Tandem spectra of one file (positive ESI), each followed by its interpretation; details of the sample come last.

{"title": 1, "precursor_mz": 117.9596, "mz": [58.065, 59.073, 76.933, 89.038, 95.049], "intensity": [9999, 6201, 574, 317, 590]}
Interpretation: No confident formula. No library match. It comes off at 7.7 min.

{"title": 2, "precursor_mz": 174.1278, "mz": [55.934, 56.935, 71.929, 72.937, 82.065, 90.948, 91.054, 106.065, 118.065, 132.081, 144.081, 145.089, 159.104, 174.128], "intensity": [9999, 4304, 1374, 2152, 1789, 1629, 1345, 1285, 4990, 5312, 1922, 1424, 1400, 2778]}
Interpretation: Ion C12H16N+, likely [M+H]+ of C12H15N; structure open. Estimated probability 0.80. It comes off at 7.7 min.
Structure candidates for C12H15N [M+H]+, most likely first: 0.45 2,2,4-Trimethyl-1,2-dihydroquinoline, CC1=CC(C)(C)Nc2ccccc21 | 0.06 2,2,3-trimethyl-1H-quinoline, CC1=Cc2ccccc2NC1(C)C | 0.49 not listed
Peaks: 82.065: C5H8N+ loss of C7H8 | 91.054: C7H7+ loss of C5H9N | 106.065: C7H8N+ loss of C5H8 | 118.065: C8H8N+ loss of C4H8 | 132.081: C9H10N+ loss of C3H6 | 144.081: C10H10N+ loss of C2H6 | 145.089: C10H11N+• | 159.104: C11H13N+• | 174.128: precursor

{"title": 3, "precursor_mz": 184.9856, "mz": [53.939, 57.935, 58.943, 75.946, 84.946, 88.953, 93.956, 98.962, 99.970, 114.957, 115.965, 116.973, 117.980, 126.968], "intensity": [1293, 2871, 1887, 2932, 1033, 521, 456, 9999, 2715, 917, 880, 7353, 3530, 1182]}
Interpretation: Likely inorganic or metal-containing ion. Estimated probability 0.80. It comes off at 7.7 min.

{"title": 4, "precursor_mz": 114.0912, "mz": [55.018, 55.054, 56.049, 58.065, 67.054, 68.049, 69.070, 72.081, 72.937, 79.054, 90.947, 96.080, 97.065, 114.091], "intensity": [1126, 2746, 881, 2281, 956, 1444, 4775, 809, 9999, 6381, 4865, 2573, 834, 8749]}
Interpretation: Ion C6H12NO+, likely [M+H]+ of C6H11NO; structure open. Estimated probability 0.79. It comes off at 7.7 min.
Structure candidates, most likely first: 0.12 Caprolactam, OC1=NCCCCC1 as [M+H]+ | 0.04 Aminocaproic acid, NCCCCCC(=O)O as [M+H-H2O]+ | 0.04 Leucine, CC(C)CC(N)C(=O)O as [M+H-H2O]+ | 0.03 3-iminohexan-2-one, CCCC(=N)C(C)=O as [M+H]+ | 0.77 not listed
Peaks: 55.018: C3H3O+ loss of C3H9N | 55.054: C4H7+ loss of C2H5NO | 56.049: C3H6N+ loss of C3H6O | 58.065: C3H8N+ loss of C3H4O | 67.054: C5H7+ loss of CH5NO | 68.049: C4H6N+ loss of C2H6O | 69.070: C5H9+ loss of CH3NO | 72.081: C4H10N+ loss of C2H2O | 79.054: C6H7+ loss of H2O + NH3 | 96.080: C6H10N+ loss of H2O | 97.065: C6H9O+ loss of NH3 | 114.091: precursor

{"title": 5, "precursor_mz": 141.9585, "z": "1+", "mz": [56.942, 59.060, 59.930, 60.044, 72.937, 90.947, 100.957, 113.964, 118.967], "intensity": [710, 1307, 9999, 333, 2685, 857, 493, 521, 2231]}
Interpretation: Likely inorganic or metal-containing ion. Estimated probability 0.80. It comes off at 7.8 min.

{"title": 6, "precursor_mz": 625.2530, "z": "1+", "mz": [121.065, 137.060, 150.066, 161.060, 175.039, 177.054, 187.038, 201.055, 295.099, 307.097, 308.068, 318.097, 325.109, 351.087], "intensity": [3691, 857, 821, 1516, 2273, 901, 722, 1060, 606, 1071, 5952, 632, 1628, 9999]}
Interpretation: [M+H]+ of C36H36N2O8; probably Grossamide or its isomer, COc1cc(C2Oc3c(OC)cc(C=CC(=O)NCCc4ccc(O)cc4)cc3C2C(=O)NCCc2ccc(O)cc2)ccc1O or a near isomer. Estimated probability 0.79. It comes off at 7.8 min.
Structure candidates for C36H36N2O8 [M+H]+, most likely first: 0.34 Grossamide or its isomer, COc1cc(C2Oc3c(OC)cc(C=CC(=O)NCCc4ccc(O)cc4)cc3C2C(=O)NCCc2ccc(O)cc2)ccc1O | 0.05 COc1cc(C=C(C(=O)NCCc2ccc(O)cc2)C(=Cc2ccc(O)c(OC)c2)C(=O)NCCc2ccc(O)cc2)ccc1O | 0.03 COc1cc(O)cc(C2Oc3c(OC)cc(C=CC(=O)NCCc4ccc(O)cc4)cc3C2C(=O)NCCc2ccc(O)cc2)c1 | 0.58 not listed
Peaks: 121.065: C8H9O+ | 137.060: C8H9O2+ | 161.060: C10H9O2+ | 175.039: C10H7O3+ | 177.054: C10H9O3+ | 187.038: C11H7O3+ | 201.055: C12H9O3+ | 307.097: C22H13NO+• | 308.068: C18H12O5+• | 318.097: C16H16NO6+ | 325.109: C22H15NO2+• | 351.087: C20H15O6+

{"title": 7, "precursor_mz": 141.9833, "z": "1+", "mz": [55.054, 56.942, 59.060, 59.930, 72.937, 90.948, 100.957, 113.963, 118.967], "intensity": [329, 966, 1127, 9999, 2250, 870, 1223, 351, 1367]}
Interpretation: Likely inorganic or metal-containing ion. Estimated probability 0.80. It comes off at 7.9 min.

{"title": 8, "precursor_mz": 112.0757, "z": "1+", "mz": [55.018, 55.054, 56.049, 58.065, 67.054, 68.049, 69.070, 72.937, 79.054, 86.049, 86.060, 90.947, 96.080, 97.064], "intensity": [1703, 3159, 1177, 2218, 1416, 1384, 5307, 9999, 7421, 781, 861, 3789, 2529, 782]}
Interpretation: Ion formula C6H10NO+; adduct and structure open. It comes off at 7.9 min.

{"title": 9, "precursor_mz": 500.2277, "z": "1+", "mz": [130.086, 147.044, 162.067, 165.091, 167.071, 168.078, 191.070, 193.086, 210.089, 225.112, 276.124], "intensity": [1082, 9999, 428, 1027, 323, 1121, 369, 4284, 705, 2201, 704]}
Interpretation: Fragments with one fitting formula: 165.091 C10H13O2+, 130.086 C6H12NO2+. No confident formula. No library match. It comes off at 7.9 min.

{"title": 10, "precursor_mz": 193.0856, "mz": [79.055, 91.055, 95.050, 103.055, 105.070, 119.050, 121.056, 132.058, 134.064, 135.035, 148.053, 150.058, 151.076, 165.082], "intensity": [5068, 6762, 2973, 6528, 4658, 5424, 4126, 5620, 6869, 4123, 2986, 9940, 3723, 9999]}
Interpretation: Best ion formula, uncertain: C11H13O3+. Some main peaks are unassigned, so the spectrum may be mixed. It comes off at 7.9 min.

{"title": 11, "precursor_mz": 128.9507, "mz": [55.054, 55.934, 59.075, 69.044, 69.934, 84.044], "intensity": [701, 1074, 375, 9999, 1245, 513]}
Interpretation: Best ion formula, uncertain: C2H3Cl2O2+. The call may need more than this one scan. Some main peaks are unassigned, so the spectrum may be mixed. It comes off at 7.9 min.

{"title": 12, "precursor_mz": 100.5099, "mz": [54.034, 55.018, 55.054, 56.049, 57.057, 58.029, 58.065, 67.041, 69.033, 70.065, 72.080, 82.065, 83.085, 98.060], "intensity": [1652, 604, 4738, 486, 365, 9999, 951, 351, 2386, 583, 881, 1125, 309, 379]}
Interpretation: No confident formula. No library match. It comes off at 8.0 min.

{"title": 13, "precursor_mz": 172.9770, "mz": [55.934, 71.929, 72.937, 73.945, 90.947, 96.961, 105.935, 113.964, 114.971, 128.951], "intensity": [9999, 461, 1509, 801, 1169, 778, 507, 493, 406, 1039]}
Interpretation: Likely inorganic or metal-containing ion. Estimated probability 0.80. It comes off at 8.0 min.

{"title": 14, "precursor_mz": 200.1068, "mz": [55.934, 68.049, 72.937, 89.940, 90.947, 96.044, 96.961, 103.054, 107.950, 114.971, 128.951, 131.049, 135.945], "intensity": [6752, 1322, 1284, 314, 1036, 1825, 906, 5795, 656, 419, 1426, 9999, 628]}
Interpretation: Ion C13H14NO+, likely [M+H]+ of C13H13NO; structure open. Likely class: Cinnamic acids and derivatives. Estimated probability 0.87. It comes off at 8.0 min.
Peaks: 68.049: C4H6N+ | 96.044: C5H6NO+ | 103.054: C8H7+ loss of C5H7NO | 131.049: C9H7O+ loss of C4H7N

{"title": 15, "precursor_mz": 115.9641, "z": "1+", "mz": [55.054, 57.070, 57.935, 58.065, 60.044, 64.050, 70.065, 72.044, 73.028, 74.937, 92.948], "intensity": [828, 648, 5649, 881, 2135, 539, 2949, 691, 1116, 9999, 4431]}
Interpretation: Likely nickel adduct ion: NiC2H4NO+. Estimated probability 0.86. It comes off at 8.0 min.

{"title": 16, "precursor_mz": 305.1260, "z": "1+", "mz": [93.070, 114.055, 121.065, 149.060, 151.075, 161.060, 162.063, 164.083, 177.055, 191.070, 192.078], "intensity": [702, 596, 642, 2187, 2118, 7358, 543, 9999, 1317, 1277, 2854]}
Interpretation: Tentative formulas, best first: C12H22N2O5P+, score 0.70. The first would be C12H21N2O5P as [M+H]+. Under C12H22N2O5P+: assigned ions: 192.078 C7H15NO3P+, 161.060 C10H9O2+, 151.075 C9H11O2+, 149.060 C9H9O2+, 121.065 C8H9O+, 114.055 C5H8NO2+, 93.070 C7H9+. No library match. It comes off at 8.0 min.

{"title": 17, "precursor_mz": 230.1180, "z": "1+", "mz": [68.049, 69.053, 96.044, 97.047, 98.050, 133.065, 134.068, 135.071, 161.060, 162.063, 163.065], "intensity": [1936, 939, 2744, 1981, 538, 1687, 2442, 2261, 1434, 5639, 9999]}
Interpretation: Ion formula C14H16NO2+; adduct and structure open. A better scan would help confirm this. Some main peaks are unassigned, so the spectrum may be mixed. It comes off at 8.0 min.

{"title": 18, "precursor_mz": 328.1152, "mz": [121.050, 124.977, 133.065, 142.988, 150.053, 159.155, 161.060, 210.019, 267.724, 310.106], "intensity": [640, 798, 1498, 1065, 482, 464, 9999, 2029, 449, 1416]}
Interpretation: Ion C16H19NNaO5+, likely [M+Na]+ of C16H19NO5; structure open. This ion alone may not settle the call. Estimated probability 0.88. It comes off at 8.0 min.
Peaks: 121.050: C4H9O4+ | 133.065: C9H9O+ | 150.053: C6H9NNaO2+ | 161.060: C10H9O2+ | 310.106: C16H17NNaO4+ loss of H2O

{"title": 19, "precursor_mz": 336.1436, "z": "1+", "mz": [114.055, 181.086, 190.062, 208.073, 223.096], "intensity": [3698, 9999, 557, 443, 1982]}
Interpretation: Ion C17H22NO6+, likely [M+H]+ of C17H21NO6; structure open. Estimated probability 0.82. It comes off at 8.1 min.
Structure candidates for C17H21NO6 [M+H]+, most likely first: 0.20 COc1cc(CCC(=O)N2CCC3OC3C2=O)cc(OC)c1OC | 0.80 not listed
Peaks: 114.055: C5H8NO2+ | 181.086: C10H13O3+ | 223.096: C12H15O4+

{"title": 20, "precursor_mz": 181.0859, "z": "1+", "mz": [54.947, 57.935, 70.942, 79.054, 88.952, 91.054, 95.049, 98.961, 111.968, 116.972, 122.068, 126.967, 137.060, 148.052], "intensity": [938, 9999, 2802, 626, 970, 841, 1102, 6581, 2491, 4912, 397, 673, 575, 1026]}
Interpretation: Ion formula C10H13O3+; adduct and structure open. A better scan would help confirm this. Some main peaks are unassigned, so the spectrum may be mixed. It comes off at 8.1 min.

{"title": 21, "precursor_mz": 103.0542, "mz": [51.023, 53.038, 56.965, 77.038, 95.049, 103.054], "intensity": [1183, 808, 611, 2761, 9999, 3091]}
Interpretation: Ion formula C8H7+; adduct and structure open. May be an in-source fragment. Some main peaks are unassigned, so the spectrum may be mixed. It comes off at 8.1 min.

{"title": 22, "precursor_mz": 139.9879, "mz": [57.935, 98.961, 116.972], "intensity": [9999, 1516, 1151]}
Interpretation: Likely inorganic or metal-containing ion. Estimated probability 0.80. It comes off at 8.2 min.

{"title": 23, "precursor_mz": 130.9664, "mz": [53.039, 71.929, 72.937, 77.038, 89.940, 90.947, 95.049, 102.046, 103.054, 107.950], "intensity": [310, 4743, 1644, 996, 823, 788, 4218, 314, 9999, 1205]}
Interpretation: Likely inorganic or metal-containing ion. A better scan would help confirm this. Estimated probability 0.78. It comes off at 8.2 min.

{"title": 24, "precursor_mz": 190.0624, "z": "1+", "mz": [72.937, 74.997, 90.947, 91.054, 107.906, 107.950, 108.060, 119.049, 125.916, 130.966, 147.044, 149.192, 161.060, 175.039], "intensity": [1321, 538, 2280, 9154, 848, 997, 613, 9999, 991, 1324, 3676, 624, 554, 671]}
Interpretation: Fragments with one fitting formula: 91.054 C7H7+. Possible markers: 91.054 (benzyl or tropylium). Tentative formulas, best first: C7H13NO3P+, score 0.24. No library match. It comes off at 8.2 min.

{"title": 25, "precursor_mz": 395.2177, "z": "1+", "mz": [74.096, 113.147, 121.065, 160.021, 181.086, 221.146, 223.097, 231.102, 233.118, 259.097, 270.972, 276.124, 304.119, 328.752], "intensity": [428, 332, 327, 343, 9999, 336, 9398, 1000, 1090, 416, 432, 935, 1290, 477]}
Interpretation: Best ion formula, uncertain: C20H31N2O6+. Estimated probability 0.73. It comes off at 8.3 min.
Peaks: 74.096: C4H12N+ | 181.086: C10H13O3+ | 223.097: C12H15O4+ | 233.118: C14H17O3+

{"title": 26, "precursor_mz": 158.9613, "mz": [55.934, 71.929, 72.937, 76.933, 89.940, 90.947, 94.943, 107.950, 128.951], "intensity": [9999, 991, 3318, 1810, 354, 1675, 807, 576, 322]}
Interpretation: Likely inorganic or metal-containing ion. Estimated probability 0.80. It comes off at 8.3 min.

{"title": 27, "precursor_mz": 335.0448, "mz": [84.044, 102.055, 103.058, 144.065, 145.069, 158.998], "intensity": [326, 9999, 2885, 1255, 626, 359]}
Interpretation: Fragments with one fitting formula: 102.055 C4H8NO2+. No confident formula. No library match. It comes off at 8.4 min.

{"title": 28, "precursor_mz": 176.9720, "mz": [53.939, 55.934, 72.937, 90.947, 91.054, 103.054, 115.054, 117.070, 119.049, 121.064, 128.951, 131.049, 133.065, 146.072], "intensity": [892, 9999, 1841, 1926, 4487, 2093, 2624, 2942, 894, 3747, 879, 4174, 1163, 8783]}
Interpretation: Likely inorganic or metal-containing ion. A better scan would help confirm this. Estimated probability 0.78. It comes off at 8.4 min.

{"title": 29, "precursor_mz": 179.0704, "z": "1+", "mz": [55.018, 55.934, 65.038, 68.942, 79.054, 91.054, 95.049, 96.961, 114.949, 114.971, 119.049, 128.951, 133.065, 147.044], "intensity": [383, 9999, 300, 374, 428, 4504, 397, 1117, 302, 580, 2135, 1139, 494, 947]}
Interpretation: Ion formula C10H11O3+; adduct and structure open. A better scan would help confirm this. Some main peaks are unassigned, so the spectrum may be mixed. It comes off at 8.4 min.

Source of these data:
Source: Piper
Instrument: Orbitrap ID-X
Preparation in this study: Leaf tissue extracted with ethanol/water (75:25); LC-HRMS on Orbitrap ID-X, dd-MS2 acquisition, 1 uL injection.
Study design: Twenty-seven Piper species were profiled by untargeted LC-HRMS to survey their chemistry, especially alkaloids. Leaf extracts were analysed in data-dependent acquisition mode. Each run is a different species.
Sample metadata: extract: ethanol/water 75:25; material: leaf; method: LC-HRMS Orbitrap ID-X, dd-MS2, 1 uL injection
Data set: Piper Plants LC-HRMS Screening
